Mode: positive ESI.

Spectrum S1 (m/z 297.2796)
{'67.056','9.3'|'69.071','32.6' (C5H9+)|'79.055','43.7' (C6H7+)|'80.059','8.8'|'81.071','42.2' (C6H9+)|'82.074','7.0'|'83.087','52.4' (C6H11+)|'91.055','8.3' (C7H7+)|'93.070','81.2' (C7H9+)|'95.086','58.0' (C7H11+)|'97.065','35.2' (C6H9O+)|'97.103','41.0' (C7H13+)|'107.085','83.5' (C8H11+ (loss of C11H26O2))|'109.102','30.3' (C8H13+ (loss of C11H24O2))|'111.082','20.1' (C7H11O+ (loss of C12H26O))|'111.117','12.3' (C8H15+ (loss of C11H22O2))|'121.102','89.0' (C9H13+ (loss of C10H24O2))|'122.105','12.7'|'123.081','10.0' (C8H11O+ (loss of C11H26O))|'123.118','14.8' (C9H15+ (loss of C10H22O2))|'125.097','15.2' (C8H13O+ (loss of C11H24O))|'135.118','100.0' (C10H15+ (loss of C9H22O2))|'136.121','12.2'|'139.111','10.8' (C9H15O+ (loss of C10H22O))|'149.133','48.4' (C11H17+ (loss of C8H20O2))|'163.150','27.5'|'167.143','7.6' (C11H19O+ (loss of C8H18O))|'177.166','13.6'|'179.069','20.4'|'181.163','8.3'|'191.179','15.2'|'209.079','7.8'|'223.209','10.2'|'237.112','8.3'|'247.242','22.4' (C18H31+ (loss of CH6O2))|'265.250','19.1'}
Annotation?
Tentatively the lipid FA 18:1 methyl ester (C19H36O2, [M+H]+). (p = 0.54). Observed at 7.9 min.

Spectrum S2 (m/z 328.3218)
{'62.061','9.8' (C2H8NO+)|'67.056','5.4'|'69.072','3.4'|'71.086','8.0' (C5H11+)|'81.071','11.0' (C6H9+)|'83.086','6.0' (C6H11+)|'85.103','11.6'|'95.086','17.2' (C7H11+)|'97.102','3.4'|'109.103','9.7'|'123.118','3.7'|'310.312','100.0' (C20H40NO+ (loss of H2O))|'311.296','64.9' (C20H39O2+ (loss of NH3))|'312.301','17.3'|'328.324','9.1' (precursor)}
What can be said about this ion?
Tentatively NAE 18:0, CCCCCCCCCCCCCCCCCC(=O)NCCO or a related isomer (C20H41NO2, [M+H]+). (p = 0.63). Observed at 8.1 min.
Possible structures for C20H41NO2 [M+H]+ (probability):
- NAE 18:0, CCCCCCCCCCCCCCCCCC(=O)NCCO 0.36
- other 0.64

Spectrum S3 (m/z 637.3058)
{'123.041','7.5'|'137.057','4.0'|'147.117','5.4' (C11H15+)|'179.071','3.0'|'181.083','4.1'|'209.080','3.5'|'237.113','3.2'|'239.049','7.0'|'251.091','3.2'|'299.259','7.0' (C18H35O3+)|'323.147','3.0'|'337.024','29.0'|'338.029','5.9'|'393.087','30.6' (C15H23O8P2+)|'394.090','6.0'|'469.119','7.0' (C21H27O8P2+ (loss of C12H24))|'479.243','3.7'|'525.182','38.1' (C25H35O8P2+ (loss of C8H16))|'526.185','9.0'|'551.269','7.7' (C29H45O6P2+ (loss of C4H6O2))|'552.275','21.1'|'553.277','7.0'|'579.260','3.6'|'581.243','100.0' (C29H43O8P2+ (loss of C4H8))|'582.245','29.4'|'583.250','4.8'|'635.375','3.8'|'635.456','3.4'|'637.305','22.9' (precursor)}
Annotation?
Best ion formula, uncertain: C33H51O8P2+. (p = 0.58). Observed at 8.1 min.
Possible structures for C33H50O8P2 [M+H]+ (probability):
- CC(C)(C)c1ccc(OP2(=O)OCC3(CO2)COP(=O)(Oc2ccc(C(C)(C)C)cc2C(C)(C)C)OC3)c(C(C)(C)C)c1 0.47
- other 0.53

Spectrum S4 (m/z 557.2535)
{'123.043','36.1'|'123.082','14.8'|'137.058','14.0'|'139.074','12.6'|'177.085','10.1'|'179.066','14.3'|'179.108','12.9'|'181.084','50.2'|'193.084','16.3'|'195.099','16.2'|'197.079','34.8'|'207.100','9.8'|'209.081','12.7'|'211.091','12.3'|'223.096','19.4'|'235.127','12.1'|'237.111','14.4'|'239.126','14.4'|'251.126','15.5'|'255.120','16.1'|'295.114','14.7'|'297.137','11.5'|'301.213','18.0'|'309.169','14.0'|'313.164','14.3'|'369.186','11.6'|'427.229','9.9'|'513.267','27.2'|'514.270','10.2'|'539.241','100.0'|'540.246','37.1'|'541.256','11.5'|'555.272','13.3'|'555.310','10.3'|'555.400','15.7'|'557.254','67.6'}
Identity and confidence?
Losses from the precursor: H2O to 539.241. Low-mass fragments fit 123.082 C8H11O+. Formula: undetermined. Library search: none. Observed at 8.2 min.

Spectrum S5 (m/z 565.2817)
{'121.061','0.9'|'121.101','1.2' (C9H13+)|'123.040','1.8'|'137.058','2.3'|'181.085','2.0'|'191.068','1.0'|'193.082','0.9'|'197.081','0.9'|'207.102','1.1' (C12H15O3+)|'221.150','0.9' (C9H21N2O4+)|'237.109','1.0'|'282.277','1.2'|'283.279','1.3'|'295.117','1.0' (C16H15N4O2+)|'310.312','1.1'|'463.252','1.6' (C30H31N4O+ (loss of C4H6O3))|'475.242','1.7' (C32H31N2O2+ (loss of C2H6N2O2))|'476.251','1.2' (C28H34N3O4+ (loss of C6H3N))|'478.269','1.0'|'489.263','10.8' (C32H33N4O+ (loss of C2H4O3))|'490.269','3.0'|'491.243','1.3' (C31H31N4O2+ (loss of C3H6O2))|'505.258','1.2' (C32H33N4O2+ (loss of C2H4O2))|'507.343','1.1'|'523.274','2.2' (C32H35N4O3+ (loss of C2H2O))|'533.251','4.2' (C33H33N4O3+ (loss of CH4O))|'534.262','11.6'|'535.271','5.3' (C33H35N4O3+ (loss of CH2O))|'536.274','1.3'|'537.276','1.0'|'550.268','1.5'|'562.137','1.2'|'563.270','1.3'|'563.377','1.3'|'563.438','1.1'|'565.281','100.0' (precursor)}
What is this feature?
Best ion formula, uncertain: C34H37N4O4+. (p = 0.53). Observed at 8.3 min.
Possible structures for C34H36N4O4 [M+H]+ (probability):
- CCCCc1nc(C)n(-c2ccc3c(c2)C(O)CC3)c(=O)c1Cc1ccc(-c2ccccc2C(=NOC)NC=O)cc1 0.08
- C=Cc1c2[nH]c(c1C)C=C1NC(=C3c4[nH]c(c(C)c4C(=O)C3C(=O)OC)C=c3[nH]c(c(C=O)c3CC)=C2)C(CC)C1C 0.07
- other 0.85

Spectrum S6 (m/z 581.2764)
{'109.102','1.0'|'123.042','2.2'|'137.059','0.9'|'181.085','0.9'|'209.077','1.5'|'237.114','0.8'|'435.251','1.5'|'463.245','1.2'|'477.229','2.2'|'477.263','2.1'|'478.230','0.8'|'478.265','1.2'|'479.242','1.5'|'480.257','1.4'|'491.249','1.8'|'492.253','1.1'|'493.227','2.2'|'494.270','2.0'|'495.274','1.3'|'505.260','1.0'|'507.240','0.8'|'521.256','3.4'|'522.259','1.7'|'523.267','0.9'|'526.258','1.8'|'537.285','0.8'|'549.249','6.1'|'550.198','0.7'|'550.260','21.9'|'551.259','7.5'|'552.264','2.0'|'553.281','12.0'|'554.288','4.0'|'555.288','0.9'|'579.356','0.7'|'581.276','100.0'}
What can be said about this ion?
Losses from the precursor: CO to 553.281, CH4O to 549.249, C2H4O2 to 521.256. Formula: undetermined. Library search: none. Observed at 8.4 min.

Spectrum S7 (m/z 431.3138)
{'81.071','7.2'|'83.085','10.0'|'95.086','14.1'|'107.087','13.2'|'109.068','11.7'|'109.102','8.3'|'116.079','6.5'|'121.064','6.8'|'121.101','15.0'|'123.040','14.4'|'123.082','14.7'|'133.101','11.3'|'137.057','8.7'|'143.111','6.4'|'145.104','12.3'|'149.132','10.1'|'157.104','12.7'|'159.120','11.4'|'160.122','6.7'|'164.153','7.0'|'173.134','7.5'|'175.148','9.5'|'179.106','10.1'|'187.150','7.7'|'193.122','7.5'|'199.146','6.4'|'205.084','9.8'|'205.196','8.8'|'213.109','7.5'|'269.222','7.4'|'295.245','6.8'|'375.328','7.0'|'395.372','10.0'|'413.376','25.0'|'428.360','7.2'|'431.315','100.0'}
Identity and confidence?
Best ion formula, uncertain: C27H43O4+. Observed at 8.5 min.

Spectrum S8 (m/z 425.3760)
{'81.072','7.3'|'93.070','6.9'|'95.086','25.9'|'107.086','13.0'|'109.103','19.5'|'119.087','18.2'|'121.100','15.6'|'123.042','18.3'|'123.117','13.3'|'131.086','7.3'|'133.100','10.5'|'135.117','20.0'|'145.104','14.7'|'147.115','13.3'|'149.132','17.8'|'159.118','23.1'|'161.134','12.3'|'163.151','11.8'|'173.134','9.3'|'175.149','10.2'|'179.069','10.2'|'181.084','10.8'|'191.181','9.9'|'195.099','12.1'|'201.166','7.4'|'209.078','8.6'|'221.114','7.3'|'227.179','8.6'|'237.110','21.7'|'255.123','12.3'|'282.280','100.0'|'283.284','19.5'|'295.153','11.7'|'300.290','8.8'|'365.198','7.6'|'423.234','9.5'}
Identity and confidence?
Low-mass fragments fit 159.118 C12H15+, 149.132 C11H17+, 135.117 C10H15+, 131.086 C10H11+, 123.117 C9H15+, 107.086 C8H11+, 95.086 C7H11+, 93.070 C7H9+. Ranked ion formulas (unconfirmed): C25H49N2O3+ (46% of fragment height). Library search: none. Observed at 8.6 min.

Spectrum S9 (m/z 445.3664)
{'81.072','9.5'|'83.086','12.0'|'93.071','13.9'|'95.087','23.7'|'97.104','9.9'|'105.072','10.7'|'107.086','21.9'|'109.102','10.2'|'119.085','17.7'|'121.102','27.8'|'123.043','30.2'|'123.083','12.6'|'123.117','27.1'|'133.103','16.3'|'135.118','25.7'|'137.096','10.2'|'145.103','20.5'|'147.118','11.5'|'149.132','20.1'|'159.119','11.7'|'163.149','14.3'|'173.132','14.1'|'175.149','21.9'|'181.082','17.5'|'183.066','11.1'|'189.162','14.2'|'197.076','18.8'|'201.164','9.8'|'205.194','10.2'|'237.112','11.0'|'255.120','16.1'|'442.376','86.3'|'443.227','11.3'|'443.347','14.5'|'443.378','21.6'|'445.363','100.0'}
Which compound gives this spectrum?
Low-mass fragments fit 163.149 C12H19+, 147.118 C11H15+, 135.118 C10H15+, 133.103 C10H13+, 123.117 C9H15+, 121.102 C9H13+, 119.085 C9H11+, 109.102 C8H13+, 107.086 C8H11+, 93.071 C7H9+, 83.086 C6H11+. Formula: undetermined. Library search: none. Observed at 8.7 min.

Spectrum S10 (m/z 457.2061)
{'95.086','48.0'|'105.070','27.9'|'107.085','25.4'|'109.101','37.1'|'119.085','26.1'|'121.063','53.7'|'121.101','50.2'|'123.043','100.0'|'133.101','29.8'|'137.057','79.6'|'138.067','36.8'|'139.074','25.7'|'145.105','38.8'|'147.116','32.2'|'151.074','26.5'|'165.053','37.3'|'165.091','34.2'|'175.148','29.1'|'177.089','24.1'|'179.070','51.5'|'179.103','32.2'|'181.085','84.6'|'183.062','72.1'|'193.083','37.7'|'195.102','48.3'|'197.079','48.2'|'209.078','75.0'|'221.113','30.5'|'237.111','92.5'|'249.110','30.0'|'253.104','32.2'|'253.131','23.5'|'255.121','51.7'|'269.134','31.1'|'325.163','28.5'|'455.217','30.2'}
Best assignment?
Losses from the precursor: C5H8O4 to 325.163, C12H20O10 to 133.101. Low-mass fragments fit 133.101 C10H13+, 121.101 C9H13+, 109.101 C8H13+, 107.085 C8H11+, 105.070 C8H9+, 95.086 C7H11+. Ranked ion formulas (unconfirmed): C20H34NaO10+ (96% of fragment height). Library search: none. Observed at 8.7 min.

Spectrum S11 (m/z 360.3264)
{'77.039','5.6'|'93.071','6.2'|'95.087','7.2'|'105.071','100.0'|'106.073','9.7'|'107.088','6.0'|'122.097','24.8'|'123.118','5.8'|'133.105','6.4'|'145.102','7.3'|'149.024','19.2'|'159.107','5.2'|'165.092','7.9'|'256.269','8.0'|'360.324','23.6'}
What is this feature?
Ion formula C24H42NO+; adduct and structure open. This scan alone may not settle the call. Observed at 8.7 min.

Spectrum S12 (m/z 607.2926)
{'109.100','3.8'|'121.063','3.8'|'123.042','21.1'|'137.058','10.9'|'159.118','3.7' (C12H15+)|'165.092','4.5' (C10H13O2+)|'177.057','5.2'|'177.086','3.2'|'179.069','5.9'|'181.085','6.9'|'193.082','4.6' (C6H13N2O5+)|'195.099','5.8'|'197.082','7.4'|'209.081','4.7'|'211.094','8.0'|'221.153','3.7' (C14H21O2+)|'235.132','4.1'|'237.110','5.3'|'251.126','4.3'|'255.124','6.4'|'285.130','3.7' (C21H17O+)|'295.148','4.0'|'311.147','7.5'|'329.155','6.5' (C23H21O2+)|'355.068','4.9'|'460.224','5.1'|'461.235','4.7' (C30H29N4O+ (loss of C6H10O4))|'467.408','7.2'|'468.419','4.0'|'547.272','21.3' (C34H35N4O3+ (loss of C2H4O2))|'548.277','7.5'|'587.442','4.9'|'588.448','3.4'|'604.442','4.5'|'605.451','16.8'|'607.292','100.0' (precursor)}
What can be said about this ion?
Best ion formula, uncertain: C36H39N4O5+. This scan alone may not settle the call. (p = 0.70). Observed at 8.8 min.

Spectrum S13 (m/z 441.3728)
{'95.087','11.9' (C7H11+)|'107.086','7.0' (C8H11+)|'109.101','9.2' (C8H13+)|'121.102','12.6' (C9H13+)|'123.043','10.5'|'123.081','5.9' (C8H11O+)|'123.117','12.2' (C9H15+)|'133.102','7.1' (C10H13+)|'135.117','12.1' (C10H15+)|'137.057','6.8'|'137.133','10.0' (C10H17+)|'147.117','6.2' (C11H15+)|'149.096','19.8' (C10H13O+)|'149.134','11.7' (C11H17+)|'159.118','5.8' (C12H15+)|'163.150','10.5'|'175.149','9.2' (C13H19+)|'177.165','6.9' (C13H21+)|'181.086','9.1'|'187.146','7.4'|'189.165','10.4' (C14H21+)|'191.179','10.2' (C14H23+)|'205.161','6.6'|'207.174','9.9' (C14H23O+)|'209.079','7.2'|'215.179','6.0' (C16H23+)|'233.192','12.4' (C16H25O+)|'235.170','9.1' (C15H23O2+)|'237.110','14.5'|'251.126','9.1'|'255.123','10.6'|'267.118','8.3'|'287.238','13.1' (C20H31O+ (loss of C10H18O))|'423.360','7.4' (C30H47O+ (loss of H2O))|'439.355','57.2'|'441.374','100.0' (precursor)}
Best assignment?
Ion formula C30H49O2+; adduct and structure open. (p = 1.00). Observed at 8.9 min.

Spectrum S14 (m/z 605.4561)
{'95.087','19.9'|'119.086','32.3' (C9H11+)|'121.100','20.1' (C9H13+)|'123.041','37.4'|'133.102','34.2' (C10H13+)|'135.118','46.1'|'137.058','35.0'|'145.102','39.2' (C11H13+)|'147.118','33.8' (C11H15+)|'151.077','52.3'|'157.103','26.1'|'159.117','26.9' (C12H15+)|'161.096','23.4' (C11H13O+)|'161.131','27.6'|'163.112','51.5' (C11H15O+)|'165.091','43.2' (C10H13O2+)|'171.117','20.4' (C13H15+)|'173.133','36.3' (C13H17+)|'175.150','50.4' (C13H19+)|'181.085','22.7'|'181.124','26.4' (C11H17O2+)|'185.133','21.0' (C14H17+)|'189.129','19.0' (C13H17O+)|'197.080','20.8'|'199.149','30.2' (C15H19+)|'203.144','30.7' (C14H19O+)|'207.138','36.8' (C13H19O2+)|'221.153','95.4' (C14H21O2+)|'255.122','25.7'|'287.200','21.6' (C19H27O2+)|'547.270','23.8'|'569.437','22.2' (C40H57O2+ (loss of 2 H2O))|'587.447','100.0' (C40H59O3+ (loss of H2O))|'588.449','39.7'|'603.459','35.0'|'605.453','87.1' (precursor)}
Which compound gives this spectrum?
Best ion formula, uncertain: C40H61O4+. (p = 0.89). Observed at 8.9 min.

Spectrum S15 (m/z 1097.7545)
{'1039.705','1.6' (C55H96N6NaO11+ (loss of C2H6N2))|'1040.722','0.6' (C56H99N5NaO11+ (loss of CH3N3))|'1041.722','0.5'|'1097.755','100.0' (precursor)}
What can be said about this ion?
Tentatively CCC(C)CC(C)CC(C)CC1NC(=O)C(C(C)C)N(C)C(=O)C(C(C)CC)OC(=O)C(C(C)(C)O)N(C)C(=O)C(CC(C)C)NC(=O)C(C(C)C)N(C)C(=O)C(C(C)CC)NC(=O)C2CCCN2C(=O)CN(C)C1=O or a related isomer (C57H102N8O11, [M+Na]+). Another ion of the same compound would help confirm this. (p = 0.69). Observed at 8.9 min.

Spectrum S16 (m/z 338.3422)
{'81.070','4.4' (C6H9+)|'83.086','10.1' (C6H11+)|'88.078','3.5'|'91.055','3.9'|'93.070','4.1' (C7H9+)|'95.086','6.7' (C7H11+)|'97.066','4.3' (C6H9O+)|'97.102','7.4' (C7H13+)|'100.076','3.9'|'107.086','5.1' (C8H11+)|'109.100','6.1' (C8H13+)|'111.082','5.8' (C7H11O+)|'114.091','5.2' (C6H12NO+)|'116.108','4.4' (C6H14NO+)|'121.101','5.3' (C9H13+)|'123.042','3.7'|'135.117','6.8' (C10H15+)|'149.132','4.0' (C11H17+ (loss of C11H27NO))|'193.085','5.7'|'209.078','9.7'|'256.264','100.0' (C16H34NO+ (loss of C6H10))|'257.267','12.6'|'279.159','3.2'|'303.308','3.4'|'338.343','25.1' (precursor)}
What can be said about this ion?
Ion C22H44NO+, likely [M+H]+ of C22H43NO; structure open. (p = 0.79). Observed at 8.9 min.

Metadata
Sample origin: Ceratotherium simum simum
Acquired on: maXis
Preparation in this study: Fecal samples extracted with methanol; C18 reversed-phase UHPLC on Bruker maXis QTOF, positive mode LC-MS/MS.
Material: feces
Method: C18 UHPLC, Bruker maXis QTOF, positive mode
Extract: methanol
Study: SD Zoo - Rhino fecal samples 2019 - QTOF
